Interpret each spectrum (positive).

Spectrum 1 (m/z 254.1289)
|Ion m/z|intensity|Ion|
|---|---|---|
|100.0765|6|C5H10NO+|
|109.0768|7|C6H9N2+|
|118.0659|3|C8H8N+|
|122.0845|49|C7H10N2+•|
|123.0811|7|C8H11O+|
|123.0922|3|C7H11N2+|
|132.1025|3||
|149.0603|3||
|179.1070|2||
|194.1162|6||
|196.1340|6||
|197.1084|4|C13H13N2+ loss of C2H3NO|
|226.1346|27|C14H16N3+ loss of CO|
|254.1298|100|C15H16N3O+ precursor|
Interpretation: Best ion formula, uncertain: C15H16N3O+. Estimated probability 0.50. It comes off at 2.3 min.

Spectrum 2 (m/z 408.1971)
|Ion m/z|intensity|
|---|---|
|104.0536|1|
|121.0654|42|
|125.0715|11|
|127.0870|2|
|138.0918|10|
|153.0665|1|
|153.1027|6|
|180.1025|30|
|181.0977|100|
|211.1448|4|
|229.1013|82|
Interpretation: Ranked ion formulas (unconfirmed): C20H30N3O4S+ 0.50. If right, neutral C20H29N3O4S, [M+H]+. Assuming C20H30N3O4S+: main product ions: 211.1448 C11H19N2O2+, 181.0977 C9H13N2O2+, 180.1025 C10H14NO2+, 153.1027 C8H13N2O+, 138.0918 C8H12NO+, 125.0715 C6H9N2O+, 121.0654 C8H9O+. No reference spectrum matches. It comes off at 2.4 min.

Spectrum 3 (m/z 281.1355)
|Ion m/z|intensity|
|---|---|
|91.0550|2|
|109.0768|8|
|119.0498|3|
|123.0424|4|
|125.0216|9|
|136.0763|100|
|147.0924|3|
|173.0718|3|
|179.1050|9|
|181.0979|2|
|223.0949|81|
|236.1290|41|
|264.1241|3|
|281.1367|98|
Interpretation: No formula scored well. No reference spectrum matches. It comes off at 2.5 min.

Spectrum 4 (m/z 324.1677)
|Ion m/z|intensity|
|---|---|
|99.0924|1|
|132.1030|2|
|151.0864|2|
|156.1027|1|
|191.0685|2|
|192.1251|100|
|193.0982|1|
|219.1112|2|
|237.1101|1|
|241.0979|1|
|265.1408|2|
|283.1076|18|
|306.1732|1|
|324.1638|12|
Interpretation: Losses from the precursor: C5H8O4 to 192.1251. No formula scored well. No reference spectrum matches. It comes off at 2.1 min.

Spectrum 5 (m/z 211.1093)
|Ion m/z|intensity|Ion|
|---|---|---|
|86.0973|13|C5H12N+|
|91.0551|10|C7H7+|
|107.0863|8|C8H11+|
|119.0498|12|C8H7O+ loss of C2H8N2O2|
|127.0872|8|C6H11N2O+ loss of C4H4O2|
|128.0712|7|C6H10NO2+ loss of C4H5NO|
|151.0759|100|C9H11O2+ loss of CH4N2O|
|152.0712|9|C8H10NO2+ loss of C2H5NO|
|153.0551|9|C8H9O3+ loss of C2H6N2|
|168.0499|24||
|169.0977|41|C8H13N2O2+ loss of C2H2O|
|177.0553|17||
|183.1501|11||
|194.0821|7|C10H12NO3+ loss of NH3|
Interpretation: Likely formula C10H14N2O3 ([M+H]+, ion C10H15N2O3+). Estimated probability 0.80. It comes off at 2.3 min.

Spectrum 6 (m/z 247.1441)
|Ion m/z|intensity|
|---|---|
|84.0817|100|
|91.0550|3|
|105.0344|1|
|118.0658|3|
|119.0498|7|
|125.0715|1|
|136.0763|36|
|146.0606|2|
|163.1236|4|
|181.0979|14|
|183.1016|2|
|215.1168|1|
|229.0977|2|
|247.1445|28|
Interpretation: Ranked ion formulas (unconfirmed): C14H19N2O2+ 0.54. If right, neutral C14H18N2O2, [M+H]+. Assuming C14H19N2O2+: fragments: 181.0979 C9H13N2O2+, 136.0763 C8H10NO+, 119.0498 C8H7O+, 84.0817 C5H10N+. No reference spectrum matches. It comes off at 2.4 min.

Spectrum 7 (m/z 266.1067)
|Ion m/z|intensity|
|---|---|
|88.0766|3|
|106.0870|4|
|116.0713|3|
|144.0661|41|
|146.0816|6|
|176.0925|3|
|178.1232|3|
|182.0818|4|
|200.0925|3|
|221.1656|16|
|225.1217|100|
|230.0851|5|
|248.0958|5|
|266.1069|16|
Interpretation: Small ions: 146.0816 C6H12NO3+, 144.0661 C6H10NO3+. No formula scored well. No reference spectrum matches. It comes off at 2.2 min.

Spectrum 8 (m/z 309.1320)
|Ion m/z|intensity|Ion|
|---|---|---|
|102.0922|1||
|111.0060|2|C3H4NaO3+|
|121.0656|1|C8H9O+|
|125.0216|10|C4H6NaO3+|
|136.0871|1||
|169.0978|5||
|207.1000|12|C10H16NaO3+|
|221.1156|8|C11H18NaO3+ loss of C3H4O3|
|247.1315|1|C13H20NaO3+ loss of CH2O3|
|249.1074|1||
|251.0882|1||
|263.1260|1|C13H20NaO4+ loss of CH2O2|
|291.1245|1||
|309.1320|100|C14H22NaO6+ precursor|
Interpretation: Best ion formula, uncertain: C14H22NaO6+. Estimated probability 0.53. It comes off at 2.4 min.

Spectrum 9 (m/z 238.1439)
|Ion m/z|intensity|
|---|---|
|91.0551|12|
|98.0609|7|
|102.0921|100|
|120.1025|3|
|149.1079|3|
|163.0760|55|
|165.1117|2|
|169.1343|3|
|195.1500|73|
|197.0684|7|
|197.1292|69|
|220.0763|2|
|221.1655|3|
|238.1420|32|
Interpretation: Small ions: 102.0921 C5H12NO+, 98.0609 C5H8NO+, 91.0551 C7H7+. No formula scored well. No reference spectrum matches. It comes off at 2.5 min.

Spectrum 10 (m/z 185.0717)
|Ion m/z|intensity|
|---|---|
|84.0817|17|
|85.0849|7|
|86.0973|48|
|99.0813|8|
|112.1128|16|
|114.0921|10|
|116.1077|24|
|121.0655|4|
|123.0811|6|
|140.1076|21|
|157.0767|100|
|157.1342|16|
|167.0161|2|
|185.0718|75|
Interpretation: [M+H]+ of C11H8N2O; best candidate, uncertain: Fuberidazole, c1coc(-c2nc3ccccc3[nH]2)c1. It comes off at 2.5 min.

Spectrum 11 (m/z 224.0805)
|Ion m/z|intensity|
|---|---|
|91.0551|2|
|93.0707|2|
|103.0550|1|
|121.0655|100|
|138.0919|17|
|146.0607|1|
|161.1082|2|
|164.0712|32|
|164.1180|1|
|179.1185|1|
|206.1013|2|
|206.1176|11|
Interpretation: Small ions: 121.0655 C8H9O+. No formula scored well. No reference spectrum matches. It comes off at 2.5 min.

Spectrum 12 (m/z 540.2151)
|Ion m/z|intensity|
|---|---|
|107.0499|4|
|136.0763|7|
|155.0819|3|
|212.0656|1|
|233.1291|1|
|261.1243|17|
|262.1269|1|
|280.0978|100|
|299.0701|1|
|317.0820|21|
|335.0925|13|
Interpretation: Small ions: 136.0763 C8H10NO+. Ranked ion formulas (unconfirmed): C31H30N3O6+ 0.39. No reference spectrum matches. It comes off at 2.3 min.

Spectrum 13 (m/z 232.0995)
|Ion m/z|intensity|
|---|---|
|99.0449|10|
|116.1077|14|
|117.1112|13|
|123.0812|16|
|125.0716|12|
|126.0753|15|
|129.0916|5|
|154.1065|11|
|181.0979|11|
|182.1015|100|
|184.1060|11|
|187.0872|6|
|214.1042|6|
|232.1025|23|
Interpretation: Small ions: 129.0916 C7H13O2+, 123.0812 C8H11O+, 116.1077 C6H14NO+, 99.0449 C5H7O2+. No formula scored well. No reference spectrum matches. It comes off at 2.4 min.

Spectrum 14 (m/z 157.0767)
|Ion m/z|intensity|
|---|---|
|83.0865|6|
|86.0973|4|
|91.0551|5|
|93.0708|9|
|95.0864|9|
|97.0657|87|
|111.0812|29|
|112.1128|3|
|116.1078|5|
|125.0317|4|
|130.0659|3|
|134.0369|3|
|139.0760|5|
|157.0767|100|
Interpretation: Best ion formula, uncertain: C10H9N2+. May be an in-source fragment. Much of the strong signal is not assigned to this ion. It comes off at 2.5 min.

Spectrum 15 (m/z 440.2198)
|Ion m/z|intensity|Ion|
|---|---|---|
|91.0551|2||
|93.0708|2||
|107.0499|6|C7H7O+|
|121.0655|100|C8H9O+|
|132.1026|2||
|136.0763|20|C8H10NO+|
|138.0919|23|C8H12NO+|
|147.0445|2||
|155.0821|5|C7H11N2O2+|
|180.1026|79|C10H14NO2+|
|197.1292|3||
|233.1295|4|C13H17N2O2+|
|261.1244|97|C14H17N2O3+|
|308.0977|3||
Interpretation: Likely formula C24H29N3O5 ([M+H]+, ion C24H30N3O5+). Estimated probability 0.74. It comes off at 2.4 min.

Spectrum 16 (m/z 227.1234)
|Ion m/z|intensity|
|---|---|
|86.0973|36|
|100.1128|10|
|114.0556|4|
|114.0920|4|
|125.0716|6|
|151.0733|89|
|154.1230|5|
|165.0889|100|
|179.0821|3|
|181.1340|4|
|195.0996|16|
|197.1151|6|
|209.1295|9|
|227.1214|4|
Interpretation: Small ions: 125.0716 C6H9N2O+, 100.1128 C6H14N+, 86.0973 C5H12N+. No formula scored well. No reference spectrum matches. It comes off at 2.1 min.

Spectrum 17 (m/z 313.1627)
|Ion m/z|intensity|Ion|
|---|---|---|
|80.0241|6||
|95.0476|10|C4H8NaO+|
|103.0550|17|C8H7+|
|123.0423|29|C5H8NaO2+|
|131.0497|12|C9H7O+|
|137.0464|41||
|138.0656|12||
|181.0842|95|C8H14NaO3+|
|182.1377|7||
|183.0635|44|C7H12NaO4+|
|195.0999|11|C9H16NaO3+|
|197.1291|10||
|255.1211|7|C11H20NaO5+ loss of C3H6O|
|313.1629|100|C14H26NaO6+ precursor|
Interpretation: Likely formula C14H26O6 ([M+Na]+, ion C14H26NaO6+). Estimated probability 0.84. It comes off at 2.3 min.

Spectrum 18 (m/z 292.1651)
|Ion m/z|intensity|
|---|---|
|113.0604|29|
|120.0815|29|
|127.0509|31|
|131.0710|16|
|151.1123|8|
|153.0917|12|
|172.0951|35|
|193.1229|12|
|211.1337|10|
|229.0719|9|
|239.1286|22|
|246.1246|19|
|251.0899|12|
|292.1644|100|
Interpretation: Small ions: 151.1123 C10H15O+, 131.0710 C6H11O3+, 127.0509 C5H7N2O2+, 120.0815 C8H10N+, 113.0604 C6H9O2+. No formula scored well. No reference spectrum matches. It comes off at 2.3 min.

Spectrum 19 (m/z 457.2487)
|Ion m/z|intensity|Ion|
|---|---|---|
|107.0499|7|C7H7O+|
|113.0718|1||
|136.0763|21|C8H10NO+|
|147.0446|2||
|154.0739|2||
|155.0821|5|C7H11N2O2+|
|169.1343|2||
|181.0977|2||
|197.0928|2||
|197.1293|38|C10H17N2O2+|
|225.1218|10||
|233.1292|6|C13H17N2O2+|
|255.0783|5|C14H11N2O3+|
|261.1243|100|C14H17N2O3+|
Interpretation: Tentatively Mabetailiamide, CC(C)C1NC(=O)C2CCCN2C(=O)C(Cc2ccc(O)cc2)NC(=O)C2CCCN2C1=O or a related isomer (C24H32N4O5, [M+H]+). Likely class: Carboxylic acids and derivatives. Estimated probability 0.58. It comes off at 2.2 min.
Candidates for C24H32N4O5 [M+H]+, with the chance of each: Mabetailiamide, CC(C)C1NC(=O)C2CCCN2C(=O)C(Cc2ccc(O)cc2)NC(=O)C2CCCN2C1=O: 0.58 | other: 0.42

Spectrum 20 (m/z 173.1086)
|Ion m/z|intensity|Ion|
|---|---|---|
|86.0974|5||
|91.0551|5|C7H7+ loss of C4H6N2|
|95.0612|8|C5H7N2+ loss of C6H6|
|97.0657|2||
|105.0707|18|C8H9+ loss of C3H4N2|
|118.0658|6|C8H8N+ loss of C3H5N|
|130.0658|16|C9H8N+ loss of C2H5N|
|131.0611|4|C8H7N2+ loss of C3H6|
|137.0968|3||
|145.0765|23|C9H9N2+ loss of C2H4|
|146.0606|6||
|155.1073|2||
|156.0450|2||
|173.1080|100|C11H13N2+ precursor|
Interpretation: Best ion formula, uncertain: C11H13N2+. Estimated probability 0.58. It comes off at 2.4 min.

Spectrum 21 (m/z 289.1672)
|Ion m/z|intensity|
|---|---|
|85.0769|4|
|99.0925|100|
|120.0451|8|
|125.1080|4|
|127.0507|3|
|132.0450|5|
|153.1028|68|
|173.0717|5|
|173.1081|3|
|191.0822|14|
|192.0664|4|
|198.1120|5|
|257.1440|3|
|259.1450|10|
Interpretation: Ranked ion formulas (unconfirmed): C15H21N4O2+ 0.61. If right, neutral C15H20N4O2, [M+H]+. Assuming C15H21N4O2+: main product ions: 191.0822 C10H11N2O2+, 173.0717 C10H9N2O+, 153.1028 C8H13N2O+, 132.0450 C8H6NO+, 125.1080 C7H13N2+, 120.0451 C7H6NO+, 99.0925 C5H11N2+. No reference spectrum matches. It comes off at 2.1 min.

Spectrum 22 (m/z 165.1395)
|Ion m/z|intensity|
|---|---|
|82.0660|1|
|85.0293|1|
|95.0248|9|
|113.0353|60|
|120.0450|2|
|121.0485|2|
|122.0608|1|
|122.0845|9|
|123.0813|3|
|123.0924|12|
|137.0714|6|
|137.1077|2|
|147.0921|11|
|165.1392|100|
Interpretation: Losses from the precursor: C3H6 to 123.0924. Small ions: 123.0924 C7H11N2+. No formula scored well. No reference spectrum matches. It comes off at 2.5 min.

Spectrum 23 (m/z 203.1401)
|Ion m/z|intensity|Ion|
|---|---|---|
|86.0973|72|C5H12N+|
|102.0557|3||
|118.0657|1||
|155.0821|1||
|157.0766|2||
|158.0809|10||
|158.1181|100|C8H16NO2+ loss of CH3NO|
|185.1080|31||
|186.0751|6||
|186.1130|6||
Interpretation: Likely formula C9H18N2O3 ([M+H]+, ion C9H19N2O3+). Likely class: Carboxylic acids and derivatives. Estimated probability 0.71. It comes off at 2.5 min.

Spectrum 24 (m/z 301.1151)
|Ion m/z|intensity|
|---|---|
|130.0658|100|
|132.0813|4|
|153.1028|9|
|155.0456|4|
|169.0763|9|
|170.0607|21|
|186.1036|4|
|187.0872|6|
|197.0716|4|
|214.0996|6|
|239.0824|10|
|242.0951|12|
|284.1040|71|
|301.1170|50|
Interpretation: Small ions: 153.1028 C8H13N2O+, 130.0658 C9H8N+. No formula scored well. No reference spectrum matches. It comes off at 2.4 min.

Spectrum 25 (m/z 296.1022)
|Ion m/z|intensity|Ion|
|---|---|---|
|116.1077|70||
|117.1111|39||
|121.0655|100|C8H9O+|
|122.0688|91|C4H9N3Na+|
|138.0919|24|C8H12NO+|
|139.0954|21||
|164.0938|11||
|169.0743|5|C9H10N2Na+|
|180.1026|49|C10H14NO2+|
|181.1063|76||
|201.1032|2||
|213.0643|14|C10H10N2NaO2+ loss of C4H5NO|
|227.0824|4|C13H11N2O2+ loss of CH4NNaO|
|296.1026|72|C14H15N3NaO3+ precursor|
Interpretation: Likely formula C14H15N3O3 ([M+Na]+, ion C14H15N3NaO3+). This ion alone may not settle the call. Estimated probability 0.72. It comes off at 2.4 min.

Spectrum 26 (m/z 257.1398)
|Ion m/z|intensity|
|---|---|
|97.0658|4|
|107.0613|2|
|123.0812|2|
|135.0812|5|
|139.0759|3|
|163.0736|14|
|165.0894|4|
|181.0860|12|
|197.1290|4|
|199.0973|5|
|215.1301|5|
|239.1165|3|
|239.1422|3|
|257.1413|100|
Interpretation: Losses from the precursor: C2H2O to 215.1301. Small ions: 135.0812 C9H11O+, 123.0812 C8H11O+, 107.0613 C6H7N2+, 97.0658 C6H9O+. No formula scored well. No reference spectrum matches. It comes off at 2.4 min.

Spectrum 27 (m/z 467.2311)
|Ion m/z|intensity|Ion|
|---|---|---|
|107.0499|13|C7H7O+|
|125.0716|20|C6H9N2O+|
|132.1028|4||
|152.0586|11|C7H8N2O2+•|
|153.0664|32|C7H9N2O2+|
|181.1346|3||
|203.1190|3||
|208.0961|4||
|209.1290|64|C11H17N2O2+|
|231.1136|12|C13H15N2O2+|
|233.0906|8||
|259.1087|100|C14H15N2O3+|
|281.1342|3||
|403.1590|5||
Interpretation: Likely formula C25H30N4O5 ([M+H]+, ion C25H31N4O5+). Estimated probability 0.76. It comes off at 2.1 min.

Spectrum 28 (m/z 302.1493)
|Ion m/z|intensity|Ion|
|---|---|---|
|91.0548|2||
|98.0606|17|C5H8NO+|
|107.0496|11|C7H7O+|
|113.0714|2||
|119.0495|2||
|136.0759|75|C8H10NO+|
|147.0442|4||
|154.0738|2||
|155.0816|10|C7H11N2O2+|
|188.1071|1||
|233.1287|7|C13H17N2O2+ loss of C3H3NO|
|261.1236|100|C14H17N2O3+ loss of C2H3N|
Interpretation: Best ion formula, uncertain: C16H20N3O3+. Estimated probability 0.51. It comes off at 2.3 min.

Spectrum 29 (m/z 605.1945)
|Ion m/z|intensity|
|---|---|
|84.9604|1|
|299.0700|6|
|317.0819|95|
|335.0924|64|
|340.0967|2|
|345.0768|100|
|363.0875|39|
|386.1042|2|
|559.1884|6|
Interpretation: Ranked ion formulas (unconfirmed): C35H29N2O8+ 0.57; C27H33N4O10S+ 0.11. If right, neutral C35H28N2O8, [M+H]+. Assuming C35H29N2O8+: assigned ions: 559.1884 C34H27N2O6+, 363.0875 C21H15O6+, 345.0768 C21H13O5+, 335.0924 C20H15O5+, 317.0819 C20H13O4+. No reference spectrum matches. It comes off at 2.2 min.

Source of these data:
Organisms in the study include: Epicoccum, Bacillus
Instrument: Q Exactive
Preparation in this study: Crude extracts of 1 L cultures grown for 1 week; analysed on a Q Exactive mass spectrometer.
Material: crude extract of culture
Time: 1 week
Project: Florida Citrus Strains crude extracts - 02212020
